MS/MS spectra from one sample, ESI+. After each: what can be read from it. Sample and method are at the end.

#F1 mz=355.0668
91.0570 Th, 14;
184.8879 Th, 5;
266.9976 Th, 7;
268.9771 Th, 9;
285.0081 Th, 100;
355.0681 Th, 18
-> Reads as siloxane background ion. (p = 0.95). RT 0.1 min.

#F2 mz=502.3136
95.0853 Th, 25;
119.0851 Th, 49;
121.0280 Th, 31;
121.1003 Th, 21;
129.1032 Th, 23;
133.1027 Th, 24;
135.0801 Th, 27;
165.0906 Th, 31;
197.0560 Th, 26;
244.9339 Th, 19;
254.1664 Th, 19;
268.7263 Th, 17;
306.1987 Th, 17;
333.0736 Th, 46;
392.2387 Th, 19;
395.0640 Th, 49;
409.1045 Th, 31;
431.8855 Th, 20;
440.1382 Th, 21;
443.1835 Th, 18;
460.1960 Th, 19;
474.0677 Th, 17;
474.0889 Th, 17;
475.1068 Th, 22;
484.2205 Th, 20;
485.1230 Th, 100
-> Ion formula probably C29H44NO6+. A better scan would help confirm this. RT 0.4 min.

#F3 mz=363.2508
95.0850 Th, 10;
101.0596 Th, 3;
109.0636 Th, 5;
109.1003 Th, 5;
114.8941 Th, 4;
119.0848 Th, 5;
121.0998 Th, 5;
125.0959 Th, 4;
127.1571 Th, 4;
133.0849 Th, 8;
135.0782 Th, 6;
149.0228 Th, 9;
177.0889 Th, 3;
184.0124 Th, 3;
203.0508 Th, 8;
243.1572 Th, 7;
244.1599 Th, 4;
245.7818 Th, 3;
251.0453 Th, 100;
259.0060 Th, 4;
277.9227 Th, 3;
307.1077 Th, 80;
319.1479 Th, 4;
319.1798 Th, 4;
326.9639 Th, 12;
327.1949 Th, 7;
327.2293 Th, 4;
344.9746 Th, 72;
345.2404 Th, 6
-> Ion formula probably C22H35O4+. A better scan would help confirm this. RT 0.4 min.

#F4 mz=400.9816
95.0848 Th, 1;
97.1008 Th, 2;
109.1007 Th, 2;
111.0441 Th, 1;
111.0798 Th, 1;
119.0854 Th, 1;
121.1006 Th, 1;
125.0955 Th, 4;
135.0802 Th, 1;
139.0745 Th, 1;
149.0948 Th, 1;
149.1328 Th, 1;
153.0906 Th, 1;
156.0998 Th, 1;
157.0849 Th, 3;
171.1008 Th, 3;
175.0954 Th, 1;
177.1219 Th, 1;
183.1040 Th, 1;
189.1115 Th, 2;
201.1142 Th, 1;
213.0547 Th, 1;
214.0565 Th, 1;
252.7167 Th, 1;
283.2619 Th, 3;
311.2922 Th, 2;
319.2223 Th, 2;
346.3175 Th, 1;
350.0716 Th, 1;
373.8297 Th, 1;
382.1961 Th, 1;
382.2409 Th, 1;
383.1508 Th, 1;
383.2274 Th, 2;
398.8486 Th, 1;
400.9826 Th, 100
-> Small ions: 149.1328 C11H17+, 135.0802 C9H11O+, 121.1006 C9H13+, 119.0854 C9H11+, 111.0441 C6H7O2+, 109.1007 C8H13+, 97.1008 C7H13+, 95.0848 C7H11+. RT 0.5 min.

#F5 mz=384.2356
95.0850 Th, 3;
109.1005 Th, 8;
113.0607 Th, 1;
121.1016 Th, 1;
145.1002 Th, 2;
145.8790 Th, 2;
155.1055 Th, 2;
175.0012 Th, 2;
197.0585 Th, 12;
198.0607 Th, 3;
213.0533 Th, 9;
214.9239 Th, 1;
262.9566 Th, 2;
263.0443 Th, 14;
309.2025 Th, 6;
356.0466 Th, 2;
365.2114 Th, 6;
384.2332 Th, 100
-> Precursor loses C2H5NO2 to 309.2025. Small ions: 145.1002 C11H13+, 121.1016 C9H13+, 109.1005 C8H13+, 95.0850 C7H11+. RT 0.6 min.

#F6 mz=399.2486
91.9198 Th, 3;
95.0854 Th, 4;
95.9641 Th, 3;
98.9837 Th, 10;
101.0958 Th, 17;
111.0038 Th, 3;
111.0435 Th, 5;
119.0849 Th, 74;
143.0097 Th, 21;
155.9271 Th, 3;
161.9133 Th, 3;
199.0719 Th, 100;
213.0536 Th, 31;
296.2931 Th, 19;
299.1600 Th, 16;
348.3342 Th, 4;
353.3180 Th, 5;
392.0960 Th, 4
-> [M+H]+ of C18H39O7P; best candidate, uncertain: Tri(butoxyethyl)phosphate, CCCCOCCOP(=O)(OCCOCCCC)OCCOCCCC. Class: Organic phosphoric acids and derivatives. (p = 0.62). RT 0.9 min.
Structure candidates for C18H39O7P [M+H]+, most likely first: Tri(butoxyethyl)phosphate, CCCCOCCOP(=O)(OCCOCCCC)OCCOCCCC 62%; tris[1-(2-methylpropoxy)ethyl] phosphate, CC(C)COC(C)OP(=O)(OC(C)OCC(C)C)OC(C)OCC(C)C 5%; tris[2-(2-methylpropoxy)ethyl] phosphate, CC(C)COCCOP(=O)(OCCOCC(C)C)OCCOCC(C)C 3%; not listed 30%
Peak assignments: 299.1600 = C12H28O6P+; 199.0719 = C6H16O5P+; 143.0097 = C2H8O5P+; 119.0849 = C9H11+; 111.0435 = C6H7O2+; 101.0958 = C6H13O+; 98.9837 = H4O4P+; 95.0854 = C7H11+

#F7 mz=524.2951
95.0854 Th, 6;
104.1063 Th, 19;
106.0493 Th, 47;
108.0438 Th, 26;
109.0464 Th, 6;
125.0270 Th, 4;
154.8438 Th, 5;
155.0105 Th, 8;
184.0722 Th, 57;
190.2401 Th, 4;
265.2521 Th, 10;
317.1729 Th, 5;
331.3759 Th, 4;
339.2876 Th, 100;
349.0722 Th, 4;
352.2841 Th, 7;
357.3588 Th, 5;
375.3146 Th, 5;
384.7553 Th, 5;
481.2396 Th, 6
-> Tentatively the lipid LPS 18:1 (C24H46NO9P, [M+H]+). A better scan would help confirm this. (p = 0.66). RT 0.9 min.
Peak assignments: 352.2841 = C21H38NO3+; 339.2876 = C21H39O3+; 265.2521 = C18H33O+; 184.0722 = C5H15NO4P+; 155.0105 = C3H8O5P+; 108.0438 = C6H6NO+; 106.0493 = C3H8NO3+; 104.1063 = C5H14NO+; 95.0854 = C7H11+

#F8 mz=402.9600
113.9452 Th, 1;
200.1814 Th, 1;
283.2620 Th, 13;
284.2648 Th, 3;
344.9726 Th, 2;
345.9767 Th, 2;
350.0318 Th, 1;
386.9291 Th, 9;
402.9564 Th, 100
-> Reads as inorganic or metal-containing ion. A better scan would help confirm this. (p = 0.78). RT 1.0 min.

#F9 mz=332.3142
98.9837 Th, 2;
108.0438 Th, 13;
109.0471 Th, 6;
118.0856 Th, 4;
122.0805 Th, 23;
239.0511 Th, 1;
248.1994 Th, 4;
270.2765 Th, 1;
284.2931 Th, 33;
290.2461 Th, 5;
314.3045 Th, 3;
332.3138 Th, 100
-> Ranked ion formulas (unconfirmed): C19H42NO3+, score 0.86. Assuming C19H42NO3+: assigned ions: 314.3045 C19H40NO2+, 284.2931 C18H38NO+, 270.2765 C17H36NO+, 122.0805 C4H12NO3+, 118.0856 C5H12NO2+. RT 1.1 min.

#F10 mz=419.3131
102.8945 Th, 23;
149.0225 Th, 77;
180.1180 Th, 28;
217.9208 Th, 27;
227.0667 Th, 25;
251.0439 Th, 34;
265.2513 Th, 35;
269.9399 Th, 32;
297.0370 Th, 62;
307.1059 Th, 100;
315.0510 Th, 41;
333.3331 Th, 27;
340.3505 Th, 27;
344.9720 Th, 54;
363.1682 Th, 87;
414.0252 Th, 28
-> Ion formula probably C26H43O4+. RT 1.1 min.

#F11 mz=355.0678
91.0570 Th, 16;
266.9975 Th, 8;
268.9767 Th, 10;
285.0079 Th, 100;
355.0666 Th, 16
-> Reads as siloxane background ion. (p = 0.95). RT 1.2 min.

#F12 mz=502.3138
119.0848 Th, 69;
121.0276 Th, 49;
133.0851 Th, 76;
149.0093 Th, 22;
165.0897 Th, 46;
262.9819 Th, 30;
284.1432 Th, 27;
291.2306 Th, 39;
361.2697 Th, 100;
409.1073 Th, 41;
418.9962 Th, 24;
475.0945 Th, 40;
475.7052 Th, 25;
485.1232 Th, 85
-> Ion formula probably C29H44NO6+. A better scan would help confirm this. (p = 0.69). RT 1.5 min.
Peak assignments: 361.2697 = C23H37O3+; 291.2306 = C19H31O2+; 165.0897 = C10H13O2+; 121.0276 = C7H5O2+; 119.0848 = C9H11+

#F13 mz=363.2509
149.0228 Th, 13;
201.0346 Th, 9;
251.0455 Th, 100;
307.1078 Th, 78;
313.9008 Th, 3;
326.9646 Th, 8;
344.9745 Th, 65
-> Ion formula probably C22H35O4+. Much of the strong signal is not assigned to this ion. RT 1.7 min.

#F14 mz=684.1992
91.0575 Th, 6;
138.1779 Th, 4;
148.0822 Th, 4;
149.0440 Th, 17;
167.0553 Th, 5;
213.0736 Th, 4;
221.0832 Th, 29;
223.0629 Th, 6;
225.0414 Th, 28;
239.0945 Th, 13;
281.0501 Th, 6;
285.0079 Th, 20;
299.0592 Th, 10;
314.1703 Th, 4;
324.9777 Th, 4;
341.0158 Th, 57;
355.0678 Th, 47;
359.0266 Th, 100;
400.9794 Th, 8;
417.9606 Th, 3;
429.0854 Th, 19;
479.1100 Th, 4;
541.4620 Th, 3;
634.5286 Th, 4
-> Reads as siloxane background ion. (p = 0.95). RT 1.9 min.

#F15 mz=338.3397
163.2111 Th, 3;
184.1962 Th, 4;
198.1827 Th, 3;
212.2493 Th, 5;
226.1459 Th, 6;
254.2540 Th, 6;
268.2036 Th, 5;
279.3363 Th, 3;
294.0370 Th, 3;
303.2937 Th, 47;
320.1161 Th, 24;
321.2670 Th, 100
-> Composition C22H44NO+; not identified further. A better scan would help confirm this. Much of the strong signal is not assigned to this ion. RT 2.0 min.

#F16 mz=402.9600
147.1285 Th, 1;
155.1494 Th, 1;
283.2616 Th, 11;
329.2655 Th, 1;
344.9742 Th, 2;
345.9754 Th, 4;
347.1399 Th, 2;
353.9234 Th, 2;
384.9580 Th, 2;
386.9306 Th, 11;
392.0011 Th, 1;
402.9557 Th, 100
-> Reads as inorganic or metal-containing ion. (p = 0.80). RT 2.1 min.

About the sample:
Species: Homo sapiens
MS platform: LTQ Orbitrap Velos
Study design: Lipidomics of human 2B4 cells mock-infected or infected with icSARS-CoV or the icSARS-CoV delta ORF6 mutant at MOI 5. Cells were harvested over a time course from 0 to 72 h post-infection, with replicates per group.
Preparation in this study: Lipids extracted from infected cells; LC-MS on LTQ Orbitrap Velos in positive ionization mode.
Strain: 2B4
Method: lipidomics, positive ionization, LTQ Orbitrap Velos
Treatment: mock infection
Material: cells
Time: 36 h post-infection
Dose: MOI 5
Data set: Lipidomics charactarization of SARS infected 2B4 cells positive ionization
